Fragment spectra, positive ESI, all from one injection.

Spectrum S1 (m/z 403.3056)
Big peaks (over 50%): 171.1377 [C10H19O2+]. Mid-size peaks (15 to 50%): 107.0840 [C8H11+], 172.1442, 267.0988. Small peaks (up to 15%): 80.9490, 119.0827, 125.0608 [C7H9O2+], 178.1660, 200.9574, 215.1808 [C16H23+ loss of C6H20O6], 232.1264, 273.2284, 292.8539, 294.3662, 312.1897, 321.1251, 337.0891, 368.8948, 375.0098, 385.3413, 386.4717.
What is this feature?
[M+H]+ of C22H42O6; best candidate, uncertain: Triethylene glycol bis(2-ethylhexanoate), CCCCC(CC)C(=O)OCCOCCOCCOC(=O)C(CC)CCCC. Estimated probability 0.57. RT 461 s.
Chance of each structure for C22H42O6 [M+H]+: Triethylene glycol bis(2-ethylhexanoate), CCCCC(CC)C(=O)OCCOCCOCCOC(=O)C(CC)CCCC, p=0.57; 2-[2-(2-octanoyloxyethoxy)ethoxy]ethyl octanoate, CCCCCCCC(=O)OCCOCCOCCOC(=O)CCCCCCC, p=0.06; 2-[2-[2-(2-ethylhexanoyloxy)ethoxy]ethoxy]ethyl octanoate, CCCCCCCC(=O)OCCOCCOCCOC(=O)C(CC)CCCC, p=0.04; CC(C)CCCCC(=O)OCCOCCOCCOC(=O)CCCCC(C)C, p=0.03; not listed, p=0.30

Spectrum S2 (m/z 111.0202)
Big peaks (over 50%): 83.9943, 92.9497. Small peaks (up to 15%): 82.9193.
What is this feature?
Best ion formula, uncertain: C2H8O3P+. This scan alone may not settle the call. Some main peaks are unassigned, so the spectrum may be mixed. RT 462 s.

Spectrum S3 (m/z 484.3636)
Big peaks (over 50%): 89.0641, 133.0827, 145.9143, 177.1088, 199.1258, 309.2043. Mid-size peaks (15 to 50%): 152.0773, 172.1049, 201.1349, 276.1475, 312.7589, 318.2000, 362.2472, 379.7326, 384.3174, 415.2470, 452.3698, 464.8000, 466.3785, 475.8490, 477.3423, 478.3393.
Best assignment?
Best ion formula, uncertain: C27H50NO6+. Some main peaks are unassigned, so the spectrum may be mixed. RT 462 s.

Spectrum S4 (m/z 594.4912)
Big peaks (over 50%): 145.1225 [C8H17O2+]. Mid-size peaks (15 to 50%): 146.1239, 217.1828, 577.4623 [C32H65O8+ loss of NH3]. Small peaks (up to 15%): 103.0738 [C5H11O2+], 113.0925, 132.9580, 188.0562 [C7H10NO5+], 245.1395 [C12H21O5+], 277.1791 [C17H25O3+], 289.2345 [C16H33O4+], 291.2537 [C16H35O4+], 292.1500, 299.2843, 361.2914 [C20H41O5+], 377.2189, 433.3465, 495.4261, 516.3935, 517.3760, 565.6780, 578.4693.
Best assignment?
Ion C32H68NO8+, likely [M+NH4]+ of C32H64O8; structure open. This scan alone may not settle the call. Estimated probability 0.77. RT 463 s.
Chance of each structure for C32H64O8 [M+NH4]+: 1,6,11,16,21,26,31,36-octaoxacyclotetracontane, C1CCOCCCCOCCCCOCCCCOCCCCOCCCCOCCCCOCCCCOC1, p=0.31; not listed, p=0.69

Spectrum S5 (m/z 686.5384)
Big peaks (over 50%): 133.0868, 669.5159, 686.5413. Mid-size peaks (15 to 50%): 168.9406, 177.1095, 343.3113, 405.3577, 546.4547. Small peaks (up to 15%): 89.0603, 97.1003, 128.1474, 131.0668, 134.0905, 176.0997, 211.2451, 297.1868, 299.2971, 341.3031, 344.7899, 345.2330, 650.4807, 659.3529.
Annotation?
Best ion formula, uncertain: C35H76NO11+. This scan alone may not settle the call. RT 469 s.

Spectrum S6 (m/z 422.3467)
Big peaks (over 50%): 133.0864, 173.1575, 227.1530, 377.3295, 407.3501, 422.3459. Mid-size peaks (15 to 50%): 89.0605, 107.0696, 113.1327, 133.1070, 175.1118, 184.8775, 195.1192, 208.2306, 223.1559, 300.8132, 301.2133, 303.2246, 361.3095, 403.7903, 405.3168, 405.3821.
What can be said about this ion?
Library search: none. Formula: undetermined. Low-mass fragments fit 113.1327 C8H17+, 107.0696 C4H11O3+, 89.0605 C4H9O2+. Often a marker: 89.0605 (polyethylene glycol unit); isomers are possible. RT 469 s.

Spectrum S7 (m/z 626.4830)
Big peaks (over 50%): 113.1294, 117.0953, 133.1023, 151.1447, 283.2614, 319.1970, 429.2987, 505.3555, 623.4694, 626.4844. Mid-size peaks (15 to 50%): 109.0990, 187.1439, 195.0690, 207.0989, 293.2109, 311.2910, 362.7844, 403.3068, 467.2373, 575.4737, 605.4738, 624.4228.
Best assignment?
Ion formula C32H68NO10+; adduct and structure open. This scan alone may not settle the call. RT 471 s.

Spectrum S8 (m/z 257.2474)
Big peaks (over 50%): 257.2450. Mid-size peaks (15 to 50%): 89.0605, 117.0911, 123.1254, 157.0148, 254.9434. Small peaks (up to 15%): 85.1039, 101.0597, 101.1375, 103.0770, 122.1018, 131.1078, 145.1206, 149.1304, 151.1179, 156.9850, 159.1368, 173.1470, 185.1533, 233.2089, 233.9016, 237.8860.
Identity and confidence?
Ion C16H33O2+, likely [M+H]+ of C16H32O2; structure open. RT 473 s.

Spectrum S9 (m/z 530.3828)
Big peaks (over 50%): 191.1769, 453.3344 [C30H45O3+ loss of C2H7NO2], 495.3418 [C32H47O4+ loss of H2O + NH3], 513.3574 [C32H49O5+ loss of NH3]. Mid-size peaks (15 to 50%): 133.0979, 135.1158 [C10H15+], 150.1371, 165.0896 [C10H13O2+], 173.1313 [C13H17+], 175.1118 [C12H15O+], 191.0614, 203.1433 [C14H19O+], 204.1629, 217.0395, 245.1364 [C12H21O5+], 269.2343, 372.2471, 375.3015, 393.3230, 421.3089 [C29H41O2+ loss of C3H11NO3], 455.3368, 528.3696.
What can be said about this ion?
Best ion formula, uncertain: C32H52NO5+. Estimated probability 0.85. RT 473 s.
Chance of each structure for C32H48O5 [M+NH4]+: CC(=O)OC1CCC2(C)C(CCC3(C)C2CCC2C4C(C)C5(C)OC(=O)C4(CCC23C)CC5=O)C1(C)C, p=0.09; Hypocrellol G, CC(=O)OCC(CCC1OC1(C)CO)C1CCC2(C)C3=CCC4C(C)(C)C(=O)CCC4(C)C3=CCC12C, p=0.03; not listed, p=0.88

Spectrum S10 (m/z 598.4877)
Big peaks (over 50%): 598.4874 [C31H68NO9+ precursor]. Mid-size peaks (15 to 50%): 89.0611, 133.0855, 371.2305 [C16H35O9+], 581.4587 [C31H65O9+ loss of NH3], 582.4597 [C30H64NO9+ loss of CH4]. Small peaks (up to 15%): 97.1022 [C7H13+], 131.0759, 135.1006 [C6H15O3+], 140.0632, 163.1484 [C12H19+], 177.1122, 178.1208 [C11H16NO+], 199.1354, 243.9365, 265.1627 [C12H25O6+], 277.1560, 299.2924 [C19H39O2+], 343.3271, 457.2367, 489.3037, 593.4621.
Identity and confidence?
Best ion formula, uncertain: C31H68NO9+. Estimated probability 0.57. RT 474 s.

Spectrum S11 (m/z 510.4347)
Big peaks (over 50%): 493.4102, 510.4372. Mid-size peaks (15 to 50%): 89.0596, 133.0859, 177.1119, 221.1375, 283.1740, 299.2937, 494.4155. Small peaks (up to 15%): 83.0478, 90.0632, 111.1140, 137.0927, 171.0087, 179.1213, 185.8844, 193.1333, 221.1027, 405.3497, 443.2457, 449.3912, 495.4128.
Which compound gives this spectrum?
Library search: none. Formula: undetermined. Precursor loses NH3 to 493.4102. Low-mass fragments fit 89.0596 C4H9O2+. Often a marker: 89.0596 (polyethylene glycol unit); isomers are possible. RT 475 s.

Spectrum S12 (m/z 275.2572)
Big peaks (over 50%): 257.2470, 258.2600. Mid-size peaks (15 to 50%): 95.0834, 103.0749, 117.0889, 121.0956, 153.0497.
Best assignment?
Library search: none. Formula: undetermined. Precursor loses H2O to 257.2470. RT 475 s.

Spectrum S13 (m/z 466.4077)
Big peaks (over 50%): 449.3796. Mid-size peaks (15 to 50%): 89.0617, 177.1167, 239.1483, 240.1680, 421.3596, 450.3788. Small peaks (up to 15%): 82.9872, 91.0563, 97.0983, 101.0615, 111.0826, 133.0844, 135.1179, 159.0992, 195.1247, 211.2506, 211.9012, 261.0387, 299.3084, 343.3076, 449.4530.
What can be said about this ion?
Best ion formula, uncertain: C25H56NO6+. This scan alone may not settle the call. Some main peaks are unassigned, so the spectrum may be mixed. RT 475 s.

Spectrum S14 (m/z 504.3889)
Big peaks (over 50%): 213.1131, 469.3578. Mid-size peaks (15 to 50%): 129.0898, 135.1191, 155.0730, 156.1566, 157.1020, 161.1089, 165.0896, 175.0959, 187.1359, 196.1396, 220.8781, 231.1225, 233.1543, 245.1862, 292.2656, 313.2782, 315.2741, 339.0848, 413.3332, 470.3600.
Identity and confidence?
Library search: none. Formula: undetermined. Low-mass fragments fit 157.1020 C12H13+. RT 475 s.

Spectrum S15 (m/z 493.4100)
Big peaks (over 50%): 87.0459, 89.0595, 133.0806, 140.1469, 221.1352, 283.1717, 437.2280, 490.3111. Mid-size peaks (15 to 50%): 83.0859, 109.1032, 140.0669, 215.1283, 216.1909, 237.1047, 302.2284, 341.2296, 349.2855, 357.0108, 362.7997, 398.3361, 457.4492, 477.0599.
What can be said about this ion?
Ion formula C27H57O7+; adduct and structure open. This scan alone may not settle the call. Some main peaks are unassigned, so the spectrum may be mixed. RT 476 s.

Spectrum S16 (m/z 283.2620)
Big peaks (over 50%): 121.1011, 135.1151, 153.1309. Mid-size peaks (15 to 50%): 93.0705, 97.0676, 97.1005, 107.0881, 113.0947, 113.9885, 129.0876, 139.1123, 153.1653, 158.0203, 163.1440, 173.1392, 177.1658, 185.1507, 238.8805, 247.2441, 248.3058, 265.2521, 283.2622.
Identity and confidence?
Best ion formula, uncertain: C18H35O2+. Some main peaks are unassigned, so the spectrum may be mixed. RT 479 s.

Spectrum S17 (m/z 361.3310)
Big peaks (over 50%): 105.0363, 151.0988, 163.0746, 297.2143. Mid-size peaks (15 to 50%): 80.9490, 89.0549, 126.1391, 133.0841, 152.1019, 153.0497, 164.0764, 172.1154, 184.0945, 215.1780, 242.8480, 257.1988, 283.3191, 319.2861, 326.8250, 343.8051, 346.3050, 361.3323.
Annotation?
Best ion formula, uncertain: C21H45O4+. This scan alone may not settle the call. Some main peaks are unassigned, so the spectrum may be mixed. RT 479 s.

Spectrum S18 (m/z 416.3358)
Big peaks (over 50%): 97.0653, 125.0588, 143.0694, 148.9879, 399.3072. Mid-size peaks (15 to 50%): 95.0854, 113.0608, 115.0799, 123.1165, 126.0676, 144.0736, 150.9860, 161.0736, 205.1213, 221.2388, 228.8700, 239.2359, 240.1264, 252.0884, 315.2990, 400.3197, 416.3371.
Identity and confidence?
Ion formula C23H46NO5+; adduct and structure open. This scan alone may not settle the call. RT 479 s.

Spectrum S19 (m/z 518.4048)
Big peaks (over 50%): 245.1391 [C12H21O5+], 313.2753 [C19H37O3+], 483.3679 [C28H51O6+ loss of H2O + NH3]. Mid-size peaks (15 to 50%): 125.0957 [C8H13O+], 227.1283 [C12H19O4+], 228.1292, 246.1397, 314.2782, 481.3555, 484.3697. Small peaks (up to 15%): 126.0990, 153.0892, 171.1001 [C9H15O3+], 189.1110 [C9H17O4+], 209.0792 [C11H13O4+], 307.7382, 309.2726, 419.3721 [C24H51O5+ loss of C4H5NO2], 436.3904, 482.3528, 501.3710, 515.3755.
What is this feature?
Best ion formula, uncertain: C28H56NO7+. RT 483 s.

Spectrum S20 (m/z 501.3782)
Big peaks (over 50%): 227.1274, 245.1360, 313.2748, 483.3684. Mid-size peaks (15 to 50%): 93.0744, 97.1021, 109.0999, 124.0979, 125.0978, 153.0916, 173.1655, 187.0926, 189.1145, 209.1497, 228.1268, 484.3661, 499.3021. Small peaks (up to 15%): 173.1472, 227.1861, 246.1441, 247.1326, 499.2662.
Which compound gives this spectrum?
Ion formula C28H53O7+; adduct and structure open. Another ion of the same compound would help confirm this. RT 483 s.

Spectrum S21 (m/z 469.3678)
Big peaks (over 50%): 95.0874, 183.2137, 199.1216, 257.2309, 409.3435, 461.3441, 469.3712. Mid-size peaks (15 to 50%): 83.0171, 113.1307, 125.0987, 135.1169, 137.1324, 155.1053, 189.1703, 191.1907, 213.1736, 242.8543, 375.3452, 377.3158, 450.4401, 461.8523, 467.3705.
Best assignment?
Best ion formula, uncertain: C31H49O3+. Some main peaks are unassigned, so the spectrum may be mixed. RT 483 s.

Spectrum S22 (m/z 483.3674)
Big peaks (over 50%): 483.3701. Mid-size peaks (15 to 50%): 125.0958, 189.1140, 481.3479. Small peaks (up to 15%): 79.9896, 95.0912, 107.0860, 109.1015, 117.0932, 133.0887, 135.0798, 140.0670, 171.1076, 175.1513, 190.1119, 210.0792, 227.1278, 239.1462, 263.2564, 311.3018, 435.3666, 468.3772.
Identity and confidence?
Best ion formula, uncertain: C28H51O6+. May be an in-source fragment. RT 484 s.

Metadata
Organism: Homo sapiens
Acquired on: maXis
Sample metadata: method: C18 positive ESI, maXis Q-TOF; material: skin swab, Foot; clinical group: healthy; time: week 9; treatment: personal products resumed
Data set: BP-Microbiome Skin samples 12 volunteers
